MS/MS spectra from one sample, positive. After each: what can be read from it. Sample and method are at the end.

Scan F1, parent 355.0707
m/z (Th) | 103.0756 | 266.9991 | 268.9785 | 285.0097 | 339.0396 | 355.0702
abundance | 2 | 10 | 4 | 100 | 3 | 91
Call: Reads as siloxane background ion. (p = 0.95). Elutes at 1223 s.

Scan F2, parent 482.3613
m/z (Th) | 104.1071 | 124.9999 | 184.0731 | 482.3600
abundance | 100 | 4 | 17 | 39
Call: Likely the lipid LPC O-16:0 (C24H52NO6P, [M+H]+). (p = 0.84). Elutes at 1229 s.
Fragment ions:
  104.1071 C5H14NO+
  184.0731 C5H15NO4P+
  482.3600 precursor

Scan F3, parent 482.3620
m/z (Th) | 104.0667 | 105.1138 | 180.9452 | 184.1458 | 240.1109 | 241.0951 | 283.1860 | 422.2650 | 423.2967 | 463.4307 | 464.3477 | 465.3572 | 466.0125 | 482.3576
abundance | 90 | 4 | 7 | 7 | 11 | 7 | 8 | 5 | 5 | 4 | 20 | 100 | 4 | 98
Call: Composition C24H53NO6P+; not identified further. This scan alone may not settle the call. Elutes at 1170 s.

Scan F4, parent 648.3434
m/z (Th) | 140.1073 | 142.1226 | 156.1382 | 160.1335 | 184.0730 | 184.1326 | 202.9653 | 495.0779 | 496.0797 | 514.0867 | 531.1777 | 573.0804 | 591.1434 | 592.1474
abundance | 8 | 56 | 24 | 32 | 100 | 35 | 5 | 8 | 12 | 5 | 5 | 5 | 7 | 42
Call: Low-mass fragments fit 160.1335 C8H18NO2+, 142.1226 C8H16NO+, 140.1073 C8H14NO+. Elutes at 1165 s.

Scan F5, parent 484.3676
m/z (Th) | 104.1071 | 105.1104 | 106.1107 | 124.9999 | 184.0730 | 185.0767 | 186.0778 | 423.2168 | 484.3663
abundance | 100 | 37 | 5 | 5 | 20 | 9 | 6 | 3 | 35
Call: Tentatively the lipid LPC O-16:0 (C24H52NO6P, [M+H]+). What was isolated is the M+2 isotope of that ion. (p = 0.55). Elutes at 1193 s.

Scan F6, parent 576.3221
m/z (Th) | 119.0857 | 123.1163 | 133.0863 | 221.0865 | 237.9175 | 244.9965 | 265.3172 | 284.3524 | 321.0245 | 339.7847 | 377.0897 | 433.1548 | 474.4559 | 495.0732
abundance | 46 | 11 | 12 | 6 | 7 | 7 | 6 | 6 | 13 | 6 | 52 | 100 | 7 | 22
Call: Low-mass fragments fit 133.0863 C6H13O3+, 123.1163 C9H15+, 119.0857 C9H11+. Ranked ion formulas (unconfirmed): C28H52NO7P2+ (score 0.35, explains 61%). Elutes at 1153 s.

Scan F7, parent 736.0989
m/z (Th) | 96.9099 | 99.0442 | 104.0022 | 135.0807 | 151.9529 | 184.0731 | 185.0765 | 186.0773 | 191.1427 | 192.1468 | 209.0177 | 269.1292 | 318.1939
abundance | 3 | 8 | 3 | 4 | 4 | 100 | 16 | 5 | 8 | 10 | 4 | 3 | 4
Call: Low-mass fragments fit 99.0442 C5H7O2+. Ranked ion formulas (unconfirmed): C22H32N3O21P2+ (score 0.29, explains 96%). Elutes at 1248 s.

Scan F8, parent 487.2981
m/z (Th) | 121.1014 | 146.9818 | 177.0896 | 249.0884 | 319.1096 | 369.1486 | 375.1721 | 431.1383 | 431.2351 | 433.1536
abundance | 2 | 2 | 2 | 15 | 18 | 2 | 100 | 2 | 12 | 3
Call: Likely formula C29H43O4P ([M+H]+, ion C29H44O4P+). Class: Organic phosphoric acids and derivatives. (p = 0.89). Elutes at 1134 s.
Fragment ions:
  319.1096 C17H20O4P+
  375.1721 C21H28O4P+
  431.2351 C25H36O4P+
Chance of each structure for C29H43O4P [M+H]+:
  CC(C)(C)c1cc2c(c(C(C)(C)C)c1)OP(=O)(O)Oc1c(cc(C(C)(C)C)cc1C(C)(C)C)C2 0.31
  CC(C)(C)c1ccc2c(C(C)(C)C)c1Cc1c(C(C)(C)C)ccc(c1C(C)(C)C)OP(=O)(O)O2 0.04
  COP1(=O)Oc2c(cc(C(C)(C)C)cc2C(C)(C)C)-c2cc(C(C)(C)C)cc(C(C)(C)C)c2O1 0.04
  CC(C)(C)c1cc2c(c(C(C)(C)C)c1)Cc1c(cc(C(C)(C)C)cc1C(C)(C)C)OP(=O)(O)O2 0.04
  none of these 0.57

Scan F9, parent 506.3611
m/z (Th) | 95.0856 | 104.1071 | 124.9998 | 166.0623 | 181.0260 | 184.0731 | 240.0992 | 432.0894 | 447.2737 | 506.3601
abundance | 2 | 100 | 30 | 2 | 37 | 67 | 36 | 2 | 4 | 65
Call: Tentatively the lipid LPC O-18:2 (C26H52NO6P, [M+H]+). (p = 0.50). Elutes at 1210 s.
Fragment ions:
  104.1071 C5H14NO+
  124.9998 C2H6O4P+
  181.0260 C5H10O5P+
  184.0731 C5H15NO4P+
  240.0992 C8H19NO5P+
  506.3601 precursor

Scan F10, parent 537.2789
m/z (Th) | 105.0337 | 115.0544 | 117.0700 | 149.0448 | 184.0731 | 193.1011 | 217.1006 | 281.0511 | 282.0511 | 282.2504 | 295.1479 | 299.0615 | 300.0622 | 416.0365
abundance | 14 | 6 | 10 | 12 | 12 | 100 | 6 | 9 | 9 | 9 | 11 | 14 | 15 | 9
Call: Low-mass fragments fit 117.0700 C9H9+, 115.0544 C9H7+. Elutes at 1188 s.

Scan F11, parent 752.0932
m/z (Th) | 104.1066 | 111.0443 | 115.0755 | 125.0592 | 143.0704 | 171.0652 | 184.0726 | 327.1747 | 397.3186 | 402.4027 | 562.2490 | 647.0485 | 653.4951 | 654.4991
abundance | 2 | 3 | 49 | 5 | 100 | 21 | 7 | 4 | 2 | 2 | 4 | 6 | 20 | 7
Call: Low-mass fragments fit 143.0704 C7H11O3+, 115.0755 C6H11O2+. Elutes at 1347 s.

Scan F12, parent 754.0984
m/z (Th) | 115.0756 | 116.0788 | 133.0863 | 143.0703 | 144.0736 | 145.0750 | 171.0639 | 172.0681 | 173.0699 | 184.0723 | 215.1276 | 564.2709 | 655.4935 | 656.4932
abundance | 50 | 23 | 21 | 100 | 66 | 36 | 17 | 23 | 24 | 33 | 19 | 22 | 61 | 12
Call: Low-mass fragments fit 143.0703 C7H11O3+, 133.0863 C6H13O3+, 115.0756 C6H11O2+. Often a marker: 133.0863 (polyethylene glycol unit); isomers are possible. Elutes at 1305 s.

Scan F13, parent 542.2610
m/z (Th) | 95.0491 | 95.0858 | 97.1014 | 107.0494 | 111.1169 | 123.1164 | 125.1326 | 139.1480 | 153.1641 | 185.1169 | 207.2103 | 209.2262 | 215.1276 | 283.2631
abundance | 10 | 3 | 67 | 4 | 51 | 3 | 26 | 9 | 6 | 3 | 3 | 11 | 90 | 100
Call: Ranked ion formulas (unconfirmed): C26H40NO11+ (score 0.81, explains 98%). The first would be C26H36O11 as [M+NH4]+. Under C26H40NO11+: assigned ions: 283.2631 C18H35O2+, 215.1276 C11H19O4+, 209.2262 C15H29+, 153.1641 C11H21+, 139.1480 C10H19+, 125.1326 C9H17+, 111.1169 C8H15+, 97.1014 C7H13+, 95.0491 C6H7O+. Elutes at 1203 s.

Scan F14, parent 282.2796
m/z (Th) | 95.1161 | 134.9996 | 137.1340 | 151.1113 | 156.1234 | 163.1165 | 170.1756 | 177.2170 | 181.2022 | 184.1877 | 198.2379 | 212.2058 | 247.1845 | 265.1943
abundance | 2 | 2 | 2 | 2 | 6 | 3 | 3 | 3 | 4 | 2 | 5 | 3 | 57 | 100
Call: Composition C18H36NO+; not identified further. This scan alone may not settle the call. Much of the strong signal is not assigned to this ion. Elutes at 1321 s.

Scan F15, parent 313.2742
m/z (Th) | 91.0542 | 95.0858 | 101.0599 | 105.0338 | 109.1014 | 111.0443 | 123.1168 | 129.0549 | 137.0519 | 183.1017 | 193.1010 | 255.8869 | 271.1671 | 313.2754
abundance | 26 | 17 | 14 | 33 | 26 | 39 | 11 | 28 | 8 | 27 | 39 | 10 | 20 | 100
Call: Composition C19H37O3+; not identified further. This scan alone may not settle the call. Elutes at 1199 s.

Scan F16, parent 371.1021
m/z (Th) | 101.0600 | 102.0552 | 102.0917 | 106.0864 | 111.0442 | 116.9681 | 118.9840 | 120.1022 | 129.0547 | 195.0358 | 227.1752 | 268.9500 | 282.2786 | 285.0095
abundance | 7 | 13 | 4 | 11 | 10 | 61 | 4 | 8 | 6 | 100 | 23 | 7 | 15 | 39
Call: Low-mass fragments fit 129.0547 C6H9O3+, 120.1022 C5H14NO2+, 111.0442 C6H7O2+, 106.0864 C4H12NO2+, 102.0552 C4H8NO2+, 101.0600 C5H9O2+. Elutes at 1178 s.

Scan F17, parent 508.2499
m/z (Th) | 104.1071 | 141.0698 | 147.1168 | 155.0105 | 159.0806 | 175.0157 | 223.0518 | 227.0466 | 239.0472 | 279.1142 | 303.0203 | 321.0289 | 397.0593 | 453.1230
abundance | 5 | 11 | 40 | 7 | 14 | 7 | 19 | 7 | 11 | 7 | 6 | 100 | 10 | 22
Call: Low-mass fragments fit 147.1168 C11H15+, 141.0698 C11H9+, 104.1071 C5H14NO+. Elutes at 1156 s.

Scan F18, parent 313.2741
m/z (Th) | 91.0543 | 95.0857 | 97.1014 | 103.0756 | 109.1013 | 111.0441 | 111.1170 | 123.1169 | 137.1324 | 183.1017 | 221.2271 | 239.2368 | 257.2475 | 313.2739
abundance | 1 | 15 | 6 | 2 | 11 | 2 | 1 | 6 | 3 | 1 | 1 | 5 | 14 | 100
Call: Likely the lipid MG 16:0 (C19H38O4, [M+H-H2O]+). (p = 0.73). Elutes at 1352 s.
Fragment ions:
  91.0543 C7H7+
  95.0857 C7H11+
  97.1014 C7H13+
  103.0756 C5H11O2+
  109.1013 C8H13+
  111.0441 C6H7O2+
  111.1170 C8H15+
  123.1169 C9H15+
  137.1324 C10H17+
  221.2271 C16H29+
  239.2368 C16H31O+
  257.2475 C16H33O2+
  313.2739 precursor

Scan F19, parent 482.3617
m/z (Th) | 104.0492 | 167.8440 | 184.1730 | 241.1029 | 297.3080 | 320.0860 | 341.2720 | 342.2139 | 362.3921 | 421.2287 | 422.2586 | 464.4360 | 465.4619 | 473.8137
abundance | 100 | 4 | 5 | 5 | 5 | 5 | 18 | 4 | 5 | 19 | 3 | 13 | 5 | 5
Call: Likely the lipid LPC O-16:0 (C24H52NO6P, [M+H]+). This scan alone may not settle the call. (p = 0.77). Elutes at 1299 s.
Fragment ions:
  104.0492 C7H6N+

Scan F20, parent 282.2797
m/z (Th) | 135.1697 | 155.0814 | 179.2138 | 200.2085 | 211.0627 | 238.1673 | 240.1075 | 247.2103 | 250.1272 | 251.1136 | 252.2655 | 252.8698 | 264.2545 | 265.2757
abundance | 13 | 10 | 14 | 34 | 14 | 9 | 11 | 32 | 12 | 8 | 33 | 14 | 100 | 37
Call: Ion formula probably C18H36NO+. Elutes at 1234 s.

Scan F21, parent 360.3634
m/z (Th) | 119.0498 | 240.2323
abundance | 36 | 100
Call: Composition C25H46N+; not identified further. This scan alone may not settle the call. Elutes at 1146 s.

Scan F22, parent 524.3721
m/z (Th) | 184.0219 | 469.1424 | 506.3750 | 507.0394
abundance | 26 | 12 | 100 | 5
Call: Composition C26H55NO7P+; not identified further. This scan alone may not settle the call. Much of the strong signal is not assigned to this ion. Elutes at 1331 s.

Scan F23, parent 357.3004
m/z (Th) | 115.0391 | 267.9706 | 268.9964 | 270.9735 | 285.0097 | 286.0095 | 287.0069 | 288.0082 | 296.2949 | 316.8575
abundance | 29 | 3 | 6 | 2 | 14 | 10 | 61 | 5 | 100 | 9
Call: Ion formula probably C21H41O4+. This scan alone may not settle the call. Elutes at 1211 s.

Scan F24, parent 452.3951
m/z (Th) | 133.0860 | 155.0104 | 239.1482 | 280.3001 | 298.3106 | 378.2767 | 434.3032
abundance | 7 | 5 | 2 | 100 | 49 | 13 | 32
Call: Ion formula probably C24H54NO6+. Much of the strong signal is not assigned to this ion. Elutes at 1350 s.

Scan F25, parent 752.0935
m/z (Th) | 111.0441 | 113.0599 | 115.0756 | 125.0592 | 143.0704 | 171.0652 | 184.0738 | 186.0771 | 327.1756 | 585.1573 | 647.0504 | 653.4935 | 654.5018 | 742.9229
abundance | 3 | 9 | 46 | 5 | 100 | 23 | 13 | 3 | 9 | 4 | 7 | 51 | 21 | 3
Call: Low-mass fragments fit 143.0704 C7H11O3+, 115.0756 C6H11O2+, 113.0599 C6H9O2+. Elutes at 1224 s.

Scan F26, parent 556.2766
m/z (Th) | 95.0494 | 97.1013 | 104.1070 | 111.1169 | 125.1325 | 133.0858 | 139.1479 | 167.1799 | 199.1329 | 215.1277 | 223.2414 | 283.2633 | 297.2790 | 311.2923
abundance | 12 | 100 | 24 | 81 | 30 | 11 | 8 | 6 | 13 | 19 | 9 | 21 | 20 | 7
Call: Ranked ion formulas (unconfirmed): C27H42NO11+ (score 0.78, explains 91%). Under C27H42NO11+: fragments: 297.2790 C19H37O2+, 283.2633 C18H35O2+, 223.2414 C16H31+, 215.1277 C11H19O4+, 199.1329 C11H19O3+, 167.1799 C12H23+, 139.1479 C10H19+, 133.0858 C6H13O3+, 125.1325 C9H17+, 111.1169 C8H15+, 97.1013 C7H13+, 95.0494 C6H7O+. Elutes at 1322 s.

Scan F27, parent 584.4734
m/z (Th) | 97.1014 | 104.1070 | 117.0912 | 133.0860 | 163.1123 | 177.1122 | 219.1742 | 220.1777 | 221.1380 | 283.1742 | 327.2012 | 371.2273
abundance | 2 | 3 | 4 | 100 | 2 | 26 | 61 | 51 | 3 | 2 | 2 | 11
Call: Likely formula C30H62O9 ([M+NH4]+, ion C30H66NO9+). Class: Organooxygen compounds. (p = 0.83). Elutes at 1247 s.
Fragment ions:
  117.0912 C6H13O2+
  133.0860 C6H13O3+
  177.1122 C8H17O4+
  219.1742 C15H23O+
  371.2273 C16H35O9+
Chance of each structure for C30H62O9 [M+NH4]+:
  CCCCCCCCCCCCCCOCCOCCOCCOCCOCCOCCOCCOCCO 0.50
  none of these 0.50

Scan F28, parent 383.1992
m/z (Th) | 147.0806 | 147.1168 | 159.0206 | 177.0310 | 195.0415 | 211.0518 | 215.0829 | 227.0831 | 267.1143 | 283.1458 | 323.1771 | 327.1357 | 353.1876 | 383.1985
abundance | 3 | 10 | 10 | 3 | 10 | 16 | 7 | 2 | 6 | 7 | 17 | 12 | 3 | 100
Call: Losses from the precursor: CH2O to 353.1876, C4H8 to 327.1357, C2H4O2 to 323.1771. Low-mass fragments fit 147.1168 C11H15+. Elutes at 1218 s.

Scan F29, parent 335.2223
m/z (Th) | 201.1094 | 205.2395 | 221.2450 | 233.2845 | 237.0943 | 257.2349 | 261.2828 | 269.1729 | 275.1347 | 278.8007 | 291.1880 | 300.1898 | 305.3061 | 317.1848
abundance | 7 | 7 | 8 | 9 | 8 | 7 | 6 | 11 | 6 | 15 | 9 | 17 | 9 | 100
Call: Composition C20H31O4+; not identified further. This scan alone may not settle the call. Elutes at 1242 s.

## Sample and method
Source: Homo sapiens
Instrument: LTQ Orbitrap Velos
Study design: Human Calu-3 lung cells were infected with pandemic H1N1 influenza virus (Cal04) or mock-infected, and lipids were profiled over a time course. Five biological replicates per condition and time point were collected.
Time: 12 h
Method: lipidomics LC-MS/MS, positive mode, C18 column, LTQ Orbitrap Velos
Material: cultured lung cells, lipid extract
Strain: Calu-3
Treatment: mock infection
Extract: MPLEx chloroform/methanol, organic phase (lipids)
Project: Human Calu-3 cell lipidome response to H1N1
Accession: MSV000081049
